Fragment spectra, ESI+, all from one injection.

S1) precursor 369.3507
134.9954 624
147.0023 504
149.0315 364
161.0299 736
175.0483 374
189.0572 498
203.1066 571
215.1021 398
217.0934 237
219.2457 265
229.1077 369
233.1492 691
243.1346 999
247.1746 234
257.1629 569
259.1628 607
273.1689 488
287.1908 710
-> The ion is C27H45+. This scan alone may not settle the call. Much of the strong signal is not assigned to this ion. Elutes at 1698 s.

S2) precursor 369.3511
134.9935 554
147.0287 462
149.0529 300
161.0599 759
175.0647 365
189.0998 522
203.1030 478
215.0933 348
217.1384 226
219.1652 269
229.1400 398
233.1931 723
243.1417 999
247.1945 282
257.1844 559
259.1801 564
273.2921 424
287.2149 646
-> The ion is C27H45+. This scan alone may not settle the call. Much of the strong signal is not assigned to this ion. Elutes at 1725 s.

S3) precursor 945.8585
575.5835 142
576.5830 225
578.5026 129 C35H66N2O4+•
602.6877 186
603.6191 543 C40H79N2O+
604.5806 735
617.5433 105
618.5840 105 C40H76NO3+
645.6318 681 C42H81N2O2+
646.5848 999
647.5554 193
648.6505 409
671.5884 176
672.6495 271 C41H86NO5+
885.8921 246
910.7764 134
927.8113 574
928.8367 651 C59H110NO6+ (NH3 lost)
-> Best ion formula, uncertain: C59H113N2O6+. Another ion of the same compound would help confirm this. Confidence 0.70. Elutes at 1723 s.

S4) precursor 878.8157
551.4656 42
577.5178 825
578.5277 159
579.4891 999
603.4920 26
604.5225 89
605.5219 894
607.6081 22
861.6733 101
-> Best ion formula, uncertain: C55H108NO6+. This scan alone may not settle the call. Elutes at 1730 s.

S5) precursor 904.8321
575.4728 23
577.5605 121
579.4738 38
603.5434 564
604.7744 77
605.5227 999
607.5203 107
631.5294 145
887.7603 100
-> Best ion formula, uncertain: C57H110NO6+. Much of the strong signal is not assigned to this ion. Elutes at 1729 s.

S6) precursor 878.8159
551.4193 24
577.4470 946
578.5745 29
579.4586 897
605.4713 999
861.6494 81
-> Best ion formula, uncertain: C55H108NO6+. Much of the strong signal is not assigned to this ion. Elutes at 1720 s.

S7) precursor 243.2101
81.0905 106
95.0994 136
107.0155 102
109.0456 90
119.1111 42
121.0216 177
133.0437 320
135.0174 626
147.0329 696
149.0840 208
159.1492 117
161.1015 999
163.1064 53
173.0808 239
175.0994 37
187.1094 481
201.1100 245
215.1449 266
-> The ion is C18H27+. This scan alone may not settle the call. Much of the strong signal is not assigned to this ion. Elutes at 1703 s.

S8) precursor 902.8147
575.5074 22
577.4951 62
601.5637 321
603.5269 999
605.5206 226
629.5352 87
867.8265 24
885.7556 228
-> Best ion formula, uncertain: C57H108NO6+. This scan alone may not settle the call. Elutes at 1692 s.

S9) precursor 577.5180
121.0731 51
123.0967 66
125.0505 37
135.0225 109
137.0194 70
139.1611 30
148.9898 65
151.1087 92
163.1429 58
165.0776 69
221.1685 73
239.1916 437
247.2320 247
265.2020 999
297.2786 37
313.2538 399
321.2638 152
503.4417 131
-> The ion is C37H69O4+. This scan alone may not settle the call. Much of the strong signal is not assigned to this ion. Elutes at 1697 s.

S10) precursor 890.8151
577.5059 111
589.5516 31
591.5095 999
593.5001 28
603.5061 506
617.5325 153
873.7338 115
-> The ion is C56H108NO6+. Much of the strong signal is not assigned to this ion. Elutes at 1696 s.

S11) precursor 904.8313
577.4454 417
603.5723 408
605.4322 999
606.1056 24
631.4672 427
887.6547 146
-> Best ion formula, uncertain: C57H110NO6+. Much of the strong signal is not assigned to this ion. Elutes at 1711 s.

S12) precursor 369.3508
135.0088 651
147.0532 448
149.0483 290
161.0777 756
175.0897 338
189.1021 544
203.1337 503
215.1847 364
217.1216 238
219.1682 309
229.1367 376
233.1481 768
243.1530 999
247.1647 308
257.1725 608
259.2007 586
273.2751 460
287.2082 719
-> The ion is C27H45+. This scan alone may not settle the call. Much of the strong signal is not assigned to this ion. Elutes at 1716 s.

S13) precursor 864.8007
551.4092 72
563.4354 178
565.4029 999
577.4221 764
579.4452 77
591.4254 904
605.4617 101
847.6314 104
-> Best ion formula, uncertain: C54H106NO6+. This scan alone may not settle the call. Much of the strong signal is not assigned to this ion. Elutes at 1706 s.

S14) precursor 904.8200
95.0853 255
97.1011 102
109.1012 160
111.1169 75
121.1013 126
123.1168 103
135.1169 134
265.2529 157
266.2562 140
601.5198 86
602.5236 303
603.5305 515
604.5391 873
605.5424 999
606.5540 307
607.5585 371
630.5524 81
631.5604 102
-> The ion is C57H108NO6+. The selected precursor is its M+2 isotope peak. Elutes at 1694 s.

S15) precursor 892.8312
563.4643 25
565.5198 70 C36H69O4+
577.4962 198
579.4991 113 C36H67O5+
591.5248 999 C37H69NO4+•
592.5732 40
593.5013 940 C36H67NO5+•
605.5044 980
607.5192 33
611.5104 20
619.5256 411
633.5137 25
875.7817 97
-> Best ion formula, uncertain: C56H110NO6+. Confidence 0.79. Elutes at 1733 s.

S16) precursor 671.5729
109.1012 27
135.1171 24
147.1170 39 C11H15+
149.1327 23
161.1325 40 C12H17+
175.1482 25
303.2295 926 C18H32NaO2+
369.3519 156 C27H45+
671.5746 999 C45H76NaO2+ precursor
-> A weak lead: CE 18:2, C45H76O2, [M+Na]+. Confidence 0.58. Elutes at 1727 s.

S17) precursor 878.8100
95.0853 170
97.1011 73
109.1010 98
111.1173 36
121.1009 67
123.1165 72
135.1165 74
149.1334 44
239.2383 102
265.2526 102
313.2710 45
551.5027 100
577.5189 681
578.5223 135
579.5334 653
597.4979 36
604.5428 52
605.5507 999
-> Best ion formula, uncertain: C55H106NO6+. The selected precursor is its M+2 isotope peak. Confidence 0.61. Elutes at 1712 s.

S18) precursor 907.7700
597.4927 29
599.5083 64
601.5624 47
603.5675 121 C38H76NaO3+
604.5438 34
605.5793 87
606.5515 57
607.5341 42
608.5675 22
623.5236 372
624.6047 39
625.5405 999
626.5142 63
627.5261 250
628.5385 22
651.5461 111
889.8095 29
-> Best ion formula, uncertain: C57H104NaO6+. Confidence 0.56. Elutes at 1693 s.

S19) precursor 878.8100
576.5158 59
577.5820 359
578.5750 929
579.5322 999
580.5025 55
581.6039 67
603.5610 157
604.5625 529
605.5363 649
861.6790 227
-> Best ion formula, uncertain: C55H106NO6+. The selected precursor is its M+2 isotope peak. Elutes at 1692 s.

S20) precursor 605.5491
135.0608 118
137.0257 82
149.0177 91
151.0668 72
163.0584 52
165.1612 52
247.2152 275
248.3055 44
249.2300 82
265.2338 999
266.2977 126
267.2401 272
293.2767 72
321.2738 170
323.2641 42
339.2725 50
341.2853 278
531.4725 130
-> The ion is C39H73O4+. This scan alone may not settle the call. Much of the strong signal is not assigned to this ion. Elutes at 1719 s.

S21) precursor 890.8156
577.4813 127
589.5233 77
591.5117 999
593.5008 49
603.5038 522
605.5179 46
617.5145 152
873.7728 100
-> The ion is C56H108NO6+. This scan alone may not settle the call. Much of the strong signal is not assigned to this ion. Elutes at 1705 s.

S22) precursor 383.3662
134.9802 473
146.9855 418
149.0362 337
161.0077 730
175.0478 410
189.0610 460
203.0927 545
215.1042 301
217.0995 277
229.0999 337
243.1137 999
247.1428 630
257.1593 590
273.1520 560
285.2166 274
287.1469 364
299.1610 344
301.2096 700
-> The ion is C28H47+. This scan alone may not settle the call. Much of the strong signal is not assigned to this ion. Elutes at 1718 s.

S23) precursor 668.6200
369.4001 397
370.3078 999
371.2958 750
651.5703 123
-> Best ion formula, uncertain: C41H82NO5+. This scan alone may not settle the call. Elutes at 1709 s.

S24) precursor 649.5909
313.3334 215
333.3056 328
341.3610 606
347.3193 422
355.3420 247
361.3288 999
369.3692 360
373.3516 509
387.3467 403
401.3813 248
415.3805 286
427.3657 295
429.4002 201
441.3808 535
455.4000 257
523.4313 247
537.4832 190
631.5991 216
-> Best ion formula, uncertain: C45H77O2+. This scan alone may not settle the call. Much of the strong signal is not assigned to this ion. Elutes at 1703 s.

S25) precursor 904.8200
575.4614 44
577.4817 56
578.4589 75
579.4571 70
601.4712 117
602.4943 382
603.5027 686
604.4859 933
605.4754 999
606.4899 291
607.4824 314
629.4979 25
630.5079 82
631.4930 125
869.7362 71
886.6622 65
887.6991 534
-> Best ion formula, uncertain: C57H108NO6+. The selected precursor is its M+2 isotope peak. Elutes at 1694 s.

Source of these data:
Sample origin: Homo sapiens
Mass spectrometer: LTQ Velos ETD
Run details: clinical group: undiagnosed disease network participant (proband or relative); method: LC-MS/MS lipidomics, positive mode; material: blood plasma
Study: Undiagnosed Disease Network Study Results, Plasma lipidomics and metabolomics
